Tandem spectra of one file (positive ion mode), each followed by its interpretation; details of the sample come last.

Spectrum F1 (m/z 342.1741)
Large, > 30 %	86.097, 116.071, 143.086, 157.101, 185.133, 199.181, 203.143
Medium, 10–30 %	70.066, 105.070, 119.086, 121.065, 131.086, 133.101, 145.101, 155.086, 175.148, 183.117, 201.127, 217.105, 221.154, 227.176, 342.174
Best ion formula, uncertain: C17H28NO4S+. (p = 0.54). Retention time: 467 s.
Fragment ions: 342.174 = precursor; 221.154 = C14H21O2+; 217.105 = C14H17S+; 203.143 = C14H19O+; 201.127 = C14H17O+; 185.133 = C14H17+; 183.117 = C14H15+; 175.148 = C13H19+; 157.101 = C12H13+; 155.086 = C12H11+; 145.101 = C11H13+; 143.086 = C11H11+; 133.101 = C10H13+; 131.086 = C10H11+; 121.065 = C8H9O+; 119.086 = C9H11+; 116.071 = C5H10NO2+; 105.070 = C8H9+; 86.097 = C5H12N+; 70.066 = C4H8N+

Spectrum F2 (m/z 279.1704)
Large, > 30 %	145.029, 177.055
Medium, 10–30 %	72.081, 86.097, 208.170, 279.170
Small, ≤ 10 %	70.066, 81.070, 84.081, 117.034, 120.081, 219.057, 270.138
[M+H]+ of C15H22N2O3; best candidate, uncertain: Feruloylcadaverine, COc1cc(C=CC(=O)NCCCCCN)ccc1O. Likely class: Cinnamic acids and derivatives. (p = 0.52). Retention time: 467 s.
Fragment ions: 279.170 = precursor; 208.170 = C13H22NO+ (C2HNO2 lost); 177.055 = C10H9O3+; 145.029 = C9H5O2+; 120.081 = C8H10N+; 117.034 = C8H5O+; 86.097 = C5H12N+; 72.081 = C4H10N+; 70.066 = C4H8N+
Candidates for C15H22N2O3 [M+H]+, with the chance of each: 0.52 Feruloylcadaverine, COc1cc(C=CC(=O)NCCCCCN)ccc1O; 0.48 not listed

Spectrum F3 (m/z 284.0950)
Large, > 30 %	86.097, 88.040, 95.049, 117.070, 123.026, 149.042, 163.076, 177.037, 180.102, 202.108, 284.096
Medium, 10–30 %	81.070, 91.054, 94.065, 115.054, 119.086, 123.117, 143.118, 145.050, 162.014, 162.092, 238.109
Best ion formula, uncertain: C13H18NO4S+. (p = 0.70). Retention time: 468 s.
Fragment ions: 284.096 = precursor; 202.108 = C9H16NO4+ (C4H2S lost); 180.102 = C10H14NO2+; 177.037 = C10H9OS+; 163.076 = C10H11O2+; 162.092 = C10H12NO+; 162.014 = C9H6OS+•; 149.042 = C9H9S+; 145.050 = C6H9O4+; 123.117 = C9H15+; 123.026 = C7H7S+; 119.086 = C9H11+; 117.070 = C9H9+; 115.054 = C9H7+; 95.049 = C6H7O+; 94.065 = C6H8N+; 91.054 = C7H7+; 88.040 = C3H6NO2+; 86.097 = C5H12N+; 81.070 = C6H9+

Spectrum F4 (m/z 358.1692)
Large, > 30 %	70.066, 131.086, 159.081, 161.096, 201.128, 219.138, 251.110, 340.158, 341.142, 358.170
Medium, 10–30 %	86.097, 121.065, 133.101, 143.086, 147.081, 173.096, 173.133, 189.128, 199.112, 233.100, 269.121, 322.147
Best ion formula, uncertain: C17H28NO5S+. (p = 0.86). Retention time: 469 s.
Fragment ions: 358.170 = precursor; 341.142 = C17H25O5S+ (NH3 lost); 340.158 = C17H26NO4S+ (H2O lost); 322.147 = C17H24NO3S+ (2 H2O lost); 269.121 = C14H21O3S+ (C3H7NO2 lost); 251.110 = C14H19O2S+; 233.100 = C14H17OS+; 219.138 = C14H19O2+; 201.128 = C14H17O+; 199.112 = C14H15O+; 189.128 = C13H17O+; 173.133 = C13H17+; 173.096 = C12H13O+; 161.096 = C11H13O+; 159.081 = C11H11O+; 147.081 = C10H11O+; 143.086 = C11H11+; 133.101 = C10H13+; 131.086 = C10H11+; 121.065 = C8H9O+; 86.097 = C5H12N+; 70.066 = C4H8N+

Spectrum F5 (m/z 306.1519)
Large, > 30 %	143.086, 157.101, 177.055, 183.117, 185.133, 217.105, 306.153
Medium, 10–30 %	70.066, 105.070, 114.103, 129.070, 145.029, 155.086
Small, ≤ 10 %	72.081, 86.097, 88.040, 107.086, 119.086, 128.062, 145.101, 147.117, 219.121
Best ion formula, uncertain: C17H24NO2S+. Another ion of the same compound would help confirm this. (p = 0.82). Retention time: 470 s.
Fragment ions: 306.153 = precursor; 219.121 = C14H19S+ (C3H5NO2 lost); 217.105 = C14H17S+ (C3H7NO2 lost); 185.133 = C14H17+; 183.117 = C14H15+; 157.101 = C12H13+; 155.086 = C12H11+; 147.117 = C11H15+; 145.101 = C11H13+; 145.029 = C9H5O2+; 143.086 = C11H11+; 129.070 = C10H9+; 119.086 = C9H11+; 107.086 = C8H11+; 105.070 = C8H9+; 88.040 = C3H6NO2+; 86.097 = C5H12N+; 72.081 = C4H10N+; 70.066 = C4H8N+

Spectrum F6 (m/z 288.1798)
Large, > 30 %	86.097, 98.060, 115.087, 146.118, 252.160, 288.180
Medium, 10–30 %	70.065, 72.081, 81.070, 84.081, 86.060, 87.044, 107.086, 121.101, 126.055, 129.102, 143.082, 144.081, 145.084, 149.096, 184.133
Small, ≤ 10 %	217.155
Likely formula C14H25NO5 ([M+H]+, ion C14H26NO5+). (p = 0.82). Retention time: 471 s.
Fragment ions: 288.180 = precursor; 252.160 = C14H22NO3+ (2 H2O lost); 184.133 = C10H18NO2+; 149.096 = C10H13O+; 146.118 = C7H16NO2+; 144.081 = C10H10N+; 126.055 = C6H8NO2+; 121.101 = C9H13+; 107.086 = C8H11+; 98.060 = C5H8NO+; 87.044 = C4H7O2+; 86.097 = C5H12N+; 86.060 = C4H8NO+; 84.081 = C5H10N+; 81.070 = C6H9+; 72.081 = C4H10N+; 70.065 = C4H8N+

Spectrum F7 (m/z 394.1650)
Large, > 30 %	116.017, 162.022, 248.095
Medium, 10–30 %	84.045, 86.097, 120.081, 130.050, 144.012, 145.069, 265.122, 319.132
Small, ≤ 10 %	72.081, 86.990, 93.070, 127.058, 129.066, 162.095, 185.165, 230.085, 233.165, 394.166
[M+H]+ of C15H27N3O7S; a weak lead is NC(CCC(=O)NC(CSCCCCCO)C(=O)NCC(=O)O)C(=O)O or something close to it. Likely class: Carboxylic acids and derivatives. (p = 0.52). Retention time: 472 s.
Fragment ions: 394.166 = precursor; 319.132 = C13H23N2O5S+ (C2H5NO2 lost); 265.122 = C10H21N2O4S+; 248.095 = C10H18NO4S+; 230.085 = C10H16NO3S+; 185.165 = C10H21N2O+; 162.022 = C5H8NO3S+; 145.069 = C7H13OS+; 144.012 = C5H6NO2S+; 130.050 = C5H8NO3+; 129.066 = C5H9N2O2+; 127.058 = C7H11S+; 120.081 = C8H10N+; 116.017 = C4H6NOS+; 93.070 = C7H9+; 86.990 = C3H3OS+; 86.097 = C5H12N+; 84.045 = C4H6NO+; 72.081 = C4H10N+
Candidates for C15H27N3O7S [M+H]+, with the chance of each: 0.16 NC(CCC(=O)NC(CSCCCCCO)C(=O)NCC(=O)O)C(=O)O; 0.08 CC(C)(CCO)SCC(NC(=O)CCC(N)C(=O)O)C(=O)NCC(=O)O; 0.04 CCCC(O)CSCC(NC(=O)CCC(N)C(=O)O)C(=O)NCC(=O)O; 0.72 not listed

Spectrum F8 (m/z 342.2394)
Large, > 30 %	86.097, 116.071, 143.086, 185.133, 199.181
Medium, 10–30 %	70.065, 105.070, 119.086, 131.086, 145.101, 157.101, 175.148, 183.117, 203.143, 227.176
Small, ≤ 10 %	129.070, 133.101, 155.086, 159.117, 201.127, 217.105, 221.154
Likely formula C17H31N3O4 ([M+H]+, ion C17H32N3O4+). (p = 0.80). Retention time: 472 s.
Fragment ions: 227.176 = C12H23N2O2+; 221.154 = C14H21O2+; 203.143 = C14H19O+; 201.127 = C14H17O+; 199.181 = C11H23N2O+; 185.133 = C14H17+; 183.117 = C14H15+; 175.148 = C13H19+; 159.117 = C12H15+; 157.101 = C12H13+; 155.086 = C12H11+; 145.101 = C11H13+; 143.086 = C11H11+; 133.101 = C10H13+; 131.086 = C10H11+; 129.070 = C10H9+; 119.086 = C9H11+; 116.071 = C5H10NO2+; 105.070 = C8H9+; 86.097 = C5H12N+; 70.065 = C4H8N+
Candidates for C17H31N3O4 [M+H]+, with the chance of each: 0.22 Ile-Ile-Pro, CCC(C)C(N)C(=O)NC(C(=O)N1CCCC1C(=O)O)C(C)CC; 0.16 Ile-Leu-Pro, CCC(C)C(N)C(=O)NC(CC(C)C)C(=O)N1CCCC1C(=O)O; 0.15 Leu-Leu-Pro, CC(C)CC(N)C(=O)NC(CC(C)C)C(=O)N1CCCC1C(=O)O; 0.09 Leu-Ile-Pro, CCC(C)C(NC(=O)C(N)CC(C)C)C(=O)N1CCCC1C(=O)O; 0.38 not listed

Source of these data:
Source: Solanum lycopersicum
Mass spectrometer: Q Exactive
Extract: methanol-water (1:1)
Material: Skin
Method: Scherzo column, positive ESI, Q Exactive
Study: Tomato Endophyte Positive Mode
Repository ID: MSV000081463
